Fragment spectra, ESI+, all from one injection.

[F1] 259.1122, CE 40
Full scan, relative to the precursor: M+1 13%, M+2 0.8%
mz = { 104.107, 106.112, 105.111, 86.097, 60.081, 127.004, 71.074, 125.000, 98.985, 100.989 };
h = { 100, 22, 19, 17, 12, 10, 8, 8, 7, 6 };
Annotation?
Composition C8H21NO6P+; not identified further. Class: Glycerophospholipids. The selected precursor is its M+1 isotope peak. Estimated probability 0.98. Retention time: 10.6 min.

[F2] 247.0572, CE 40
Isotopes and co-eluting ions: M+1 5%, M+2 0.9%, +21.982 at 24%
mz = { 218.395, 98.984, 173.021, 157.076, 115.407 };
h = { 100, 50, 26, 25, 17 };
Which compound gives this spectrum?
Ion C6H16O8P+, likely [M+H]+ of C6H15O8P; structure open. Some main peaks are unassigned, so the spectrum may be mixed. Retention time: 9.7 min.

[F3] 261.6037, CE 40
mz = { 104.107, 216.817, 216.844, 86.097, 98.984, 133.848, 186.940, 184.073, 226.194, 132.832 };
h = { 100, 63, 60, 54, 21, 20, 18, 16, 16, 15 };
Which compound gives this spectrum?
Unassigned. The spectrum may be mixed. Retention time: 10.7 min.

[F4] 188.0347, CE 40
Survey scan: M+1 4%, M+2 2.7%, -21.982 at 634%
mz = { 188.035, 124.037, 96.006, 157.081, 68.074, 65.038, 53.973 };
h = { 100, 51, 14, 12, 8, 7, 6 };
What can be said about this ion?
Likely Methionine sulfoxide, C[S+]([O-])CCC(N)C(=O)O (C5H11NO3S, [M+Na]+). Class: Carboxylic acids and derivatives. Estimated probability 0.88. Retention time: 9.8 min.
Chance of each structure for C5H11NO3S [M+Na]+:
0.88 Methionine sulfoxide, C[S+]([O-])CCC(N)C(=O)O
0.12 something else
Annotated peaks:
188.035: C5H11NNaO3S+ (precursor)
124.037: C4H7NNaO2+ (CH4OS lost)
96.006: C2H3NNaO2+ (C3H8OS lost)
65.038: C5H5+

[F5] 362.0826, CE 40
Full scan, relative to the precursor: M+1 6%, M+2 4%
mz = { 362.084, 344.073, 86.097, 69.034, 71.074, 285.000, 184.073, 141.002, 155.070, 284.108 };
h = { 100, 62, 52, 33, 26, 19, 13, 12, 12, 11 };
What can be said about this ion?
Precursor loses H2O to 344.073. Retention time: 10.5 min.

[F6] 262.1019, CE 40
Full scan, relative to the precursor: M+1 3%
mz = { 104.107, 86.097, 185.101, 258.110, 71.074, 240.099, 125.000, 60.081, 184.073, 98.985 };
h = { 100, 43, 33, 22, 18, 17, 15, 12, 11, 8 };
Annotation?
Unassigned. Retention time: 10.6 min.

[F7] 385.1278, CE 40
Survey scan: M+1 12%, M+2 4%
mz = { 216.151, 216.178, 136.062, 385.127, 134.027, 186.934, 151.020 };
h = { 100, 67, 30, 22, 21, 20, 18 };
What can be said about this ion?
Tentatively S-adenosylhomocysteine, Nc1ncnc2c1ncn2C1OC(CSCCC(N)C(=O)O)C(O)C1O (C14H20N6O5S, [M+H]+). Estimated probability 0.62. Retention time: 9.7 min.
Chance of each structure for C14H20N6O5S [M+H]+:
0.62 S-adenosylhomocysteine, Nc1ncnc2c1ncn2C1OC(CSCCC(N)C(=O)O)C(O)C1O
0.38 something else
Annotated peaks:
385.127: C14H21N6O5S+ (precursor)
216.151: C13H18N3+
151.020: C6H5N3S+•
136.062: C5H6N5+
134.027: C4H8NO2S+

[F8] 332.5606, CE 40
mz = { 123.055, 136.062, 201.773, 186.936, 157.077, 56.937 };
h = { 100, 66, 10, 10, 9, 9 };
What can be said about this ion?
Likely multiply charged ion. Another ion of the same compound would help confirm this. Estimated probability 0.90. Retention time: 10.7 min.

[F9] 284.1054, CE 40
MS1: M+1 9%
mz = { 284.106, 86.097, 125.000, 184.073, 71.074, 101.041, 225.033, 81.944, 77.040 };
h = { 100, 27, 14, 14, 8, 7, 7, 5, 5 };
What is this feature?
Precursor loses C3H9N to 225.033. Retention time: 10.5 min.

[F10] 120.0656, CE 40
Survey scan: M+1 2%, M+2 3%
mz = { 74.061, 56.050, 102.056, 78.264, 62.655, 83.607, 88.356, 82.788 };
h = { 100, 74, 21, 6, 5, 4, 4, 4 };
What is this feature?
Ion C4H10NO3+, likely [M+H]+ of C4H9NO3; structure open. Estimated probability 1.00. Retention time: 10.5 min.
Chance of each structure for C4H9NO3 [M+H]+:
0.16 threonine, CC(O)C(N)C(=O)O
0.84 something else
Annotated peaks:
102.056: C4H8NO2+ (H2O lost)
74.061: C3H8NO+ (CH2O2 lost)
56.050: C3H6N+ (CH2O2 + H2O lost)

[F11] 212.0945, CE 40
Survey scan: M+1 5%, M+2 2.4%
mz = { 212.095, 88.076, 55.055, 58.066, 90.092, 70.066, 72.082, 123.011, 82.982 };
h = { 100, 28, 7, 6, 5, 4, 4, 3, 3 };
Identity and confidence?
Best ion formula, uncertain: C7H18NO4S+. This spectrum alone may not be enough to confirm it. Estimated probability 0.81. Retention time: 10.5 min.
Annotated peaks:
212.095: C7H18NO4S+ (precursor)
123.011: C3H7O3S+ (C4H11NO lost)
90.092: C4H12NO+
88.076: C4H10NO+
82.982: C3HNS+•
72.082: C4H10N+
70.066: C4H8N+
58.066: C3H8N+
55.055: C4H7+

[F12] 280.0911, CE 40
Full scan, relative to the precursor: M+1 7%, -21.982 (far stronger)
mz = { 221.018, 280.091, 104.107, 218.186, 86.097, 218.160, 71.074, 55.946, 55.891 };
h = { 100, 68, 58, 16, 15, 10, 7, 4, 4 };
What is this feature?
Precursor loses C3H9N to 221.018. Retention time: 10.7 min.

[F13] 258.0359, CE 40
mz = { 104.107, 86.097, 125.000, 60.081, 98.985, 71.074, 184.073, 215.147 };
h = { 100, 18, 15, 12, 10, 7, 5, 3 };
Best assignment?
Unassigned. The spectrum may be mixed. Retention time: 10.7 min.

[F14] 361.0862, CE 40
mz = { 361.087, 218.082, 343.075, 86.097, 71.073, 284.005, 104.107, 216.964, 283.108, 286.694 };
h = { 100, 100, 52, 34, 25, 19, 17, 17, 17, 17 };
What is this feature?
No annotation. Retention time: 10.7 min.

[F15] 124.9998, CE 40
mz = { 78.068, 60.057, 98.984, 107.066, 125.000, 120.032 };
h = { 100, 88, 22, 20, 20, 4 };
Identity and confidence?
Composition C2H6O4P+; not identified further. May be an in-source fragment. Some main peaks are unassigned, so the spectrum may be mixed. Retention time: 10.6 min.

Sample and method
Mass spectrometer: Thermo Q Exactive Orbitrap
Preparation in this study: DMEM plus 10% FBS, with or without 0.2 mM hydrogen peroxide for 30 min, frozen, extracted with methanol plus amino acid internal standards, dried, reconstituted. ZIC-pHILIC column, Q Exactive Orbitrap.
Study design: Cell culture medium (DMEM with 10% fetal bovine serum) was treated with or without hydrogen peroxide to find catabolic products of tryptophan. The metabolomes of treated and untreated medium were compared by untargeted LC-MS.
Material: DMEM with 10% fetal bovine serum
Run type: medium control
Sample metadata: chromatography: HILIC; SeQuant ZIC-pHILIC 5um polymer, 150x2.1mm; group: VEH
Data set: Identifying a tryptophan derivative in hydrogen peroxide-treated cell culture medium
